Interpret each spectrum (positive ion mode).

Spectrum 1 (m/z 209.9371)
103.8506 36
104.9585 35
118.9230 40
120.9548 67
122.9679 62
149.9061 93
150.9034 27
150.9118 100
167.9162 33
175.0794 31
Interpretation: Likely inorganic or metal-containing ion. This scan alone may not settle the call. Estimated probability 0.76. The spectrum may be mixed. Retention time: 0.3 min. Energy setting: 15.

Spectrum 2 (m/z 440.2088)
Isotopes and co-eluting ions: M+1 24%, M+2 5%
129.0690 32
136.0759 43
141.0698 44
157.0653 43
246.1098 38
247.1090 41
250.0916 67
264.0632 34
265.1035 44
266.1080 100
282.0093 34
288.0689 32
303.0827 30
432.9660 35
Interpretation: Low-mass fragments fit 141.0698 C11H9+. Retention time: 2.1 min. Energy setting: 15.

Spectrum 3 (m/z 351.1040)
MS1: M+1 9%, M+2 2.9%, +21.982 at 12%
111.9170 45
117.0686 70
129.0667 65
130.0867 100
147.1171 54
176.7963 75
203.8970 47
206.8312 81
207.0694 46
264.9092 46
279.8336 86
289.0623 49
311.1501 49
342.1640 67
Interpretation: Tentative composition C16H19N2O5S+. This scan alone may not settle the call. Much of the strong signal is not assigned to this ion. Retention time: 4.5 min. Energy setting: 15.

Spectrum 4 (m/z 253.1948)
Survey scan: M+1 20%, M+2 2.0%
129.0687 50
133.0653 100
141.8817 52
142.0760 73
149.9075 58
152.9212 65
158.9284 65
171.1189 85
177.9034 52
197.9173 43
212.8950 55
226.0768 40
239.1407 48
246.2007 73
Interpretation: Tentative composition C19H25+. May be an in-source fragment. Much of the strong signal is not assigned to this ion. Retention time: 5.2 min. Energy setting: 15.

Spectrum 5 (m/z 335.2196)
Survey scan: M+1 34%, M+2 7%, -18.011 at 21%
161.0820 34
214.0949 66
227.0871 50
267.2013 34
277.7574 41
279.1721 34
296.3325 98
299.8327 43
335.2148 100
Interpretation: Tentative composition C18H32NaO4+. Retention time: 8.7 min. Energy setting: 15.

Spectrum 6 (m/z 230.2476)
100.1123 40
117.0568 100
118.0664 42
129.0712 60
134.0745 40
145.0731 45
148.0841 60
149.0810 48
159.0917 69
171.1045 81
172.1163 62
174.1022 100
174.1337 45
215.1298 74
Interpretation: Tentative composition C14H32NO+. Much of the strong signal is not assigned to this ion. The spectrum may be mixed. Retention time: 10.7 min. Energy setting: 15.

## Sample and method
Acquired on: Waters SYNAPT G2-S
